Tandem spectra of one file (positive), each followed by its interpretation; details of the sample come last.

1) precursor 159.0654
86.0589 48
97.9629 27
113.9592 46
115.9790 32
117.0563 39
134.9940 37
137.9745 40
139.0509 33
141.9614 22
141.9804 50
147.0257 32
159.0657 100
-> Ion formula probably C7H11O4+. This scan alone may not settle the call. Some main peaks are unassigned, so the spectrum may be mixed. It comes off at 2.9 min.

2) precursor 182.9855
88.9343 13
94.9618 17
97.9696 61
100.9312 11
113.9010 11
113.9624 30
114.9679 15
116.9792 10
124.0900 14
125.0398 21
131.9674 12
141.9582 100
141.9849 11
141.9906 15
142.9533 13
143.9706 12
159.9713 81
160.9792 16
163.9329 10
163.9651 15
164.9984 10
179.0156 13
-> Reads as inorganic or metal-containing ion. This scan alone may not settle the call. It comes off at 0.8 min.

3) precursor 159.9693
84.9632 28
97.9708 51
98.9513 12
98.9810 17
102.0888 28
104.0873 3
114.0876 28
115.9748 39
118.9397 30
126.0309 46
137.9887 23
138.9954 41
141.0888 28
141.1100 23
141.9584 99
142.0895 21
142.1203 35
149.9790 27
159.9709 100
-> Reads as inorganic or metal-containing ion. This scan alone may not settle the call. It comes off at 1.0 min.

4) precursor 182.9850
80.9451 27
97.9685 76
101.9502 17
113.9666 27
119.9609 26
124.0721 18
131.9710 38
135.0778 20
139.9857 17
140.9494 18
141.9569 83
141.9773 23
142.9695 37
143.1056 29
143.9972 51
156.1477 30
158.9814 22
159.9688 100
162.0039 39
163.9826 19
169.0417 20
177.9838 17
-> Reads as inorganic or metal-containing ion. This scan alone may not settle the call. It comes off at 2.0 min.

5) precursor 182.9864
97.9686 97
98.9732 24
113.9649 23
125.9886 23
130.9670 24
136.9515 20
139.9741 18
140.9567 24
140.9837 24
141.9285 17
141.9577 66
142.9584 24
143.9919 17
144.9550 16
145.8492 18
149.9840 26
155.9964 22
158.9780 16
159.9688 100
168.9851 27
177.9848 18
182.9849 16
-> Reads as inorganic or metal-containing ion. This scan alone may not settle the call. It comes off at 1.4 min.

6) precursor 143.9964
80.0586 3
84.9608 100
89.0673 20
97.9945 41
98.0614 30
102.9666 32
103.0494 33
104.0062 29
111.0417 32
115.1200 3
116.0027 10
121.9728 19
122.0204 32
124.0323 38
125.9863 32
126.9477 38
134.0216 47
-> Reads as inorganic or metal-containing ion. This scan alone may not settle the call. It comes off at 2.4 min.

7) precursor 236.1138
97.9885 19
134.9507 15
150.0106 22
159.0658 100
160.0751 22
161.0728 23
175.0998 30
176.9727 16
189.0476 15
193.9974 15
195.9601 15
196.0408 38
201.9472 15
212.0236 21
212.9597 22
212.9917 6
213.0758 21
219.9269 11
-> Ion formula probably C9H18NO6+. This scan alone may not settle the call. Some main peaks are unassigned, so the spectrum may be mixed. It comes off at 2.9 min.

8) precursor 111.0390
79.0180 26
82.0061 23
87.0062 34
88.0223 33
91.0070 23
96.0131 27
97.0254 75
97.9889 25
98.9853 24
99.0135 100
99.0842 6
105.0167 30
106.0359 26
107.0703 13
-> No annotation. It comes off at 1.7 min.

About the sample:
Acquired on: maXis
This injection: run type: blank; method: C18 reversed-phase, positive mode, maXis
Dataset: Skin of the Hadza - C18-LC-MS/MS Positive Polarity
